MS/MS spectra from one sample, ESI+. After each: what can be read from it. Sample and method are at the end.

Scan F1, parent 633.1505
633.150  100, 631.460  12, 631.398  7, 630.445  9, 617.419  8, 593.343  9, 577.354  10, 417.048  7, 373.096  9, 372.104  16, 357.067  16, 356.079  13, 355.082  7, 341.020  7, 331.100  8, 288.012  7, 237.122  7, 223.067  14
Ion formula probably C27H30NaO16+. Another ion of the same compound would help confirm this. Retention time: 5.7 min.

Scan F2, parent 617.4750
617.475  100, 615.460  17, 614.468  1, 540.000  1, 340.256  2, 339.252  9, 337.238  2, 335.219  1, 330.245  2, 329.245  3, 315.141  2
C36H66NaO6+; most likely C36H66O6 as [M+Na]+. No structure assigned. Retention time: 5.7 min.

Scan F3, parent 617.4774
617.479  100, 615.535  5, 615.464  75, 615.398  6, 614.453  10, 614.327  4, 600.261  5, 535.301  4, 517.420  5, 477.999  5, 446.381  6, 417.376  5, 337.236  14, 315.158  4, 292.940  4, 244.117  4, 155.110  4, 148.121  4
Ion formula probably C36H66NaO6+. A better scan would help confirm this. Retention time: 5.7 min.

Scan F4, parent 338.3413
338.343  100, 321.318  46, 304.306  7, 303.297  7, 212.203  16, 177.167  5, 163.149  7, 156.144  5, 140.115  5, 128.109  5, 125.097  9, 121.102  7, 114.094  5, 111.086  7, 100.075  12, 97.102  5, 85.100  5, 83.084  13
A weak lead: FA 22:1 amide, C22H43NO, [M+H]+. Retention time: 5.9 min.
Assigned peaks: m/z 338.343 C22H44NO+ (precursor) | m/z 321.318 C22H41O+ loss of NH3 | m/z 212.203 C13H26NO+ | m/z 163.149 C12H19+ | m/z 128.109 C7H14NO+ | m/z 125.097 C8H13O+ | m/z 121.102 C9H13+ | m/z 100.075 C5H10NO+ | m/z 97.102 C7H13+ | m/z 85.100 C6H13+ | m/z 83.084 C6H11+

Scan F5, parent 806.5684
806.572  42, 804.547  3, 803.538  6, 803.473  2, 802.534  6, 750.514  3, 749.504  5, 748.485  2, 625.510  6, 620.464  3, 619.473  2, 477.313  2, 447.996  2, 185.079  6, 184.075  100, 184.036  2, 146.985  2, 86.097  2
C46H81NO8P+; most likely C46H80NO8P as [M+H]+. No structure assigned. Retention time: 5.8 min.
Assigned peaks: m/z 806.572 C46H81NO8P+ (precursor) | m/z 749.504 C43H74O8P+ loss of C3H7N

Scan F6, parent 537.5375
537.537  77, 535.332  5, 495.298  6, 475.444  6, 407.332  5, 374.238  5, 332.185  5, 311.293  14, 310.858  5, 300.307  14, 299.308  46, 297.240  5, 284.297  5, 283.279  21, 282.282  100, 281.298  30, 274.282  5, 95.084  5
Tentatively N-[2-(hexadecanoylamino)ethyl]hexadecanamide, CCCCCCCCCCCCCCCC(=O)NCCNC(=O)CCCCCCCCCCCCCCC or a related isomer (C34H68N2O2, [M+H]+). Class: Fatty Acyls. A better scan would help confirm this. Retention time: 6.0 min.
Chance of each structure for C34H68N2O2 [M+H]+: N-[2-(hexadecanoylamino)ethyl]hexadecanamide, CCCCCCCCCCCCCCCC(=O)NCCNC(=O)CCCCCCCCCCCCCCC: 0.63 | something else: 0.37
Assigned peaks: m/z 537.537 C34H69N2O2+ (precursor) | m/z 311.293 C20H39O2+ | m/z 299.308 C18H39N2O+ | m/z 284.297 C18H38NO+ | m/z 282.282 C18H36NO+ | m/z 281.298 C18H37N2+ | m/z 95.084 C7H11+

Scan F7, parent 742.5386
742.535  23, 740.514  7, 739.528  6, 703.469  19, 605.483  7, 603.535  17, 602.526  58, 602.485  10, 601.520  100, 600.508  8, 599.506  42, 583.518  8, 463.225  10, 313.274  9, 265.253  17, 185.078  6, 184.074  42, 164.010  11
Ion formula C41H77NO8P+; adduct and structure open. A better scan would help confirm this. Retention time: 5.9 min.
Assigned peaks: m/z 742.535 C41H77NO8P+ (precursor) | m/z 603.535 C39H71O4+ | m/z 602.526 C35H73NO4P+ | m/z 601.520 C39H69O4+ | m/z 599.506 C39H67O4+ | m/z 583.518 C36H72O3P+ | m/z 313.274 C19H37O3+ | m/z 265.253 C18H33O+ | m/z 164.010 C4H7NO4P+

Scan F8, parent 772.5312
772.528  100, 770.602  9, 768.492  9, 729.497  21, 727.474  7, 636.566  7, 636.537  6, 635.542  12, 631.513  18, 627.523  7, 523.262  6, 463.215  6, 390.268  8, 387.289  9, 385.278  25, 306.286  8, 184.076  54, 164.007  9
Ion formula probably C43H76NNaO7P+. Another ion of the same compound would help confirm this. Retention time: 6.0 min.
Assigned peaks: m/z 772.528 C43H76NNaO7P+ (precursor) | m/z 727.474 C41H69NaO7P+ loss of C2H7N | m/z 635.542 C41H72NaO3+ | m/z 184.076 C12H10NO+ | m/z 164.007 C2H8NNaO4P+

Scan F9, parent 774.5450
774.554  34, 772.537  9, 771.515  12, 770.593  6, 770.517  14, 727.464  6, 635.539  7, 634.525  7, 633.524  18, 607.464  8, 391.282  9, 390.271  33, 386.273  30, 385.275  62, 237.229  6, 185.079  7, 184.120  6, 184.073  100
Ion formula probably C45H77NO7P+. Retention time: 5.5 min.
Assigned peaks: m/z 633.524 C43H69O3+ | m/z 391.282 C24H39O4+ | m/z 184.073 C5H15NO4P+

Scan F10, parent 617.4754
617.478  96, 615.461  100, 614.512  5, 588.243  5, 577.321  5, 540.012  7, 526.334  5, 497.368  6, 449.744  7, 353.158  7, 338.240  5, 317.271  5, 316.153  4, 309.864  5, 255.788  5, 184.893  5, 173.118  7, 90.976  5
Ion formula probably C36H66NaO6+. A better scan would help confirm this. Retention time: 5.7 min.

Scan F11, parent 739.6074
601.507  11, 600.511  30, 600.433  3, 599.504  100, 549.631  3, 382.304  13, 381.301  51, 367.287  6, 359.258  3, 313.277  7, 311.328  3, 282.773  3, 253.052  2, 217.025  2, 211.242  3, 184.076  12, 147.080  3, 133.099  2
Ion formula C42H84NaO8+; adduct and structure open. A better scan would help confirm this. Retention time: 5.6 min.

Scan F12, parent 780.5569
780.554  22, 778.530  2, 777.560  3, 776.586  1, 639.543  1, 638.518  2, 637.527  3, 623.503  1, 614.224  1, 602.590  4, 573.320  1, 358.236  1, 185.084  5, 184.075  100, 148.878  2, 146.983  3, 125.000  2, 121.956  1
Probably PC 36:5, C44H78NO8P, as [M+H]+. Retention time: 5.6 min.

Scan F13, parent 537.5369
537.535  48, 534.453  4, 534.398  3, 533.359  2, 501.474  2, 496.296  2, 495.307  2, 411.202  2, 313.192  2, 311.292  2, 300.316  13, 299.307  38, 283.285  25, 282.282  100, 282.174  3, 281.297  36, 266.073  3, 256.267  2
Tentatively N-[2-(hexadecanoylamino)ethyl]hexadecanamide, CCCCCCCCCCCCCCCC(=O)NCCNC(=O)CCCCCCCCCCCCCCC or a related isomer (C34H68N2O2, [M+H]+). Class: Fatty Acyls. Retention time: 6.0 min.
Chance of each structure for C34H68N2O2 [M+H]+: N-[2-(hexadecanoylamino)ethyl]hexadecanamide, CCCCCCCCCCCCCCCC(=O)NCCNC(=O)CCCCCCCCCCCCCCC: 0.65 | something else: 0.35
Assigned peaks: m/z 537.535 C34H69N2O2+ (precursor) | m/z 299.307 C18H39N2O+ | m/z 282.282 C18H36NO+ | m/z 281.297 C18H37N2+

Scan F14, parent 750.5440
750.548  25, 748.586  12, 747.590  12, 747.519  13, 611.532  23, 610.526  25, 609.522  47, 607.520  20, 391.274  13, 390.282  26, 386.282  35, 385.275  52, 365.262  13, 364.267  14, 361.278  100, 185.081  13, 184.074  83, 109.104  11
Ion formula probably C43H77NO7P+. Retention time: 5.9 min.
Assigned peaks: m/z 750.548 C43H77NO7P+ (precursor) | m/z 607.520 C38H72O3P+

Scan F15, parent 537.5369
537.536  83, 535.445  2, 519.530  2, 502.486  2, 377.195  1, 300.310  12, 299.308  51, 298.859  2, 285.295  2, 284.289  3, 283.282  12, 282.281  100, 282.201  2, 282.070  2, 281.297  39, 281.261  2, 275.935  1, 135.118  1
Tentatively N-[2-(hexadecanoylamino)ethyl]hexadecanamide, CCCCCCCCCCCCCCCC(=O)NCCNC(=O)CCCCCCCCCCCCCCC or a related isomer (C34H68N2O2, [M+H]+). Class: Fatty Acyls. Retention time: 6.0 min.
Chance of each structure for C34H68N2O2 [M+H]+: N-[2-(hexadecanoylamino)ethyl]hexadecanamide, CCCCCCCCCCCCCCCC(=O)NCCNC(=O)CCCCCCCCCCCCCCC: 0.67 | something else: 0.33
Assigned peaks: m/z 537.536 C34H69N2O2+ (precursor) | m/z 299.308 C18H39N2O+ | m/z 282.281 C18H36NO+ | m/z 281.297 C18H37N2+

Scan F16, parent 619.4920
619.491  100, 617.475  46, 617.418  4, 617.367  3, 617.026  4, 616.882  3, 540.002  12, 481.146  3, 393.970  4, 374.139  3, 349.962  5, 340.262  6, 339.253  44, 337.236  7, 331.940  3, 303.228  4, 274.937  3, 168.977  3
Ion formula probably C36H68NaO6+. Another ion of the same compound would help confirm this. Retention time: 5.9 min.

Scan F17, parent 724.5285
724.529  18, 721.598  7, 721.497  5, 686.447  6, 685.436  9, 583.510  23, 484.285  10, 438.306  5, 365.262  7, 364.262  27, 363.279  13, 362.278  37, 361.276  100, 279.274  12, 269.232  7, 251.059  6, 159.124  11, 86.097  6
C41H75NO7P+; most likely C41H74NO7P as [M+H]+. No structure assigned. Retention time: 5.8 min.
Assigned peaks: m/z 724.529 C41H75NO7P+ (precursor) | m/z 583.510 C39H67O3+ | m/z 484.285 C25H43NO6P+ | m/z 361.276 C23H37O3+ | m/z 86.097 C5H12N+

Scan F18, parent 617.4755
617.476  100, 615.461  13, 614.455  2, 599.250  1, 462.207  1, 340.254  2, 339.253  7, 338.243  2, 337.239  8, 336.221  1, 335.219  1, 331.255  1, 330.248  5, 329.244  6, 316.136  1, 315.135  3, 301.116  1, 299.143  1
C36H66NaO6+; most likely C36H66O6 as [M+Na]+. No structure assigned. Retention time: 5.8 min.

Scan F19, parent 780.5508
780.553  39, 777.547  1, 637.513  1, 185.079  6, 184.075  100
C44H79NO8P+; most likely C44H78NO8P as [M+H]+. No structure assigned. Class: Glycerophospholipids. Retention time: 5.9 min.

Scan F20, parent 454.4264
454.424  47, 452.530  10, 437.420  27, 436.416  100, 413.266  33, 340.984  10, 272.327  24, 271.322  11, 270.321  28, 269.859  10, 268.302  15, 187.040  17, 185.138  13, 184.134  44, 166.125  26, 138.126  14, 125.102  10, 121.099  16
Ion formula probably C28H56NO3+. Retention time: 5.9 min.

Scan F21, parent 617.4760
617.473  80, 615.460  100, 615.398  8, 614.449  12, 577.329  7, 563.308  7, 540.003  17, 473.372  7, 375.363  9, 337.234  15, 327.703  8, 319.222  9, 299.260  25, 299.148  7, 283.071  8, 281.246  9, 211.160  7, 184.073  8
Ion formula probably C36H66NaO6+. A better scan would help confirm this. Retention time: 5.7 min.

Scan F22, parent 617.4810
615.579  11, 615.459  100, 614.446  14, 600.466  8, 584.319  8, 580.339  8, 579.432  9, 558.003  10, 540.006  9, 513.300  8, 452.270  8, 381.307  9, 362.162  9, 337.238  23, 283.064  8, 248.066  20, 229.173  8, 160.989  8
Ion formula probably C36H66NaO6+. A better scan would help confirm this. Retention time: 5.7 min.

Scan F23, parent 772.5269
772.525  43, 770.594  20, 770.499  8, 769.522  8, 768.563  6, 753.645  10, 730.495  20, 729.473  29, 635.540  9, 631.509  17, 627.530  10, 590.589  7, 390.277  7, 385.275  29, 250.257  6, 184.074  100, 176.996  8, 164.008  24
Ion formula probably C43H76NNaO7P+. Another ion of the same compound would help confirm this. Retention time: 6.0 min.
Assigned peaks: m/z 772.525 C43H76NNaO7P+ (precursor) | m/z 635.540 C41H72NaO3+ | m/z 164.008 C2H8NNaO4P+

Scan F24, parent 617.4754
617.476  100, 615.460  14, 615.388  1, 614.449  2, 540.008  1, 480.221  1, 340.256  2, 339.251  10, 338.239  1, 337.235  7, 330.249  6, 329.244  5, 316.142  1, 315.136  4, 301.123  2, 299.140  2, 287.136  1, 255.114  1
C36H66NaO6+; most likely C36H66O6 as [M+Na]+. No structure assigned. Retention time: 5.8 min.

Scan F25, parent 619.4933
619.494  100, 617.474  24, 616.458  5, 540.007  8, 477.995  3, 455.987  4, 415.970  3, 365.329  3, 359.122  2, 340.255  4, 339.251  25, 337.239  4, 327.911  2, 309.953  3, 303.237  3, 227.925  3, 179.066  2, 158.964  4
Ion formula probably C36H68NaO6+. Another ion of the same compound would help confirm this. Retention time: 5.9 min.

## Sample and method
Sample origin: Homo sapiens
Acquired on: maXis
Preparation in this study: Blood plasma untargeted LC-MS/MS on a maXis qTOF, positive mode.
Run details: clinical group: before antibiotics; material: blood plasma; time: 240 min after dosing; treatment: probe drugs (omeprazole, dextromethorphan, caffeine, midazolam); method: LC-MS/MS positive mode maXis
Study: INN - Drug Metabolism Blood
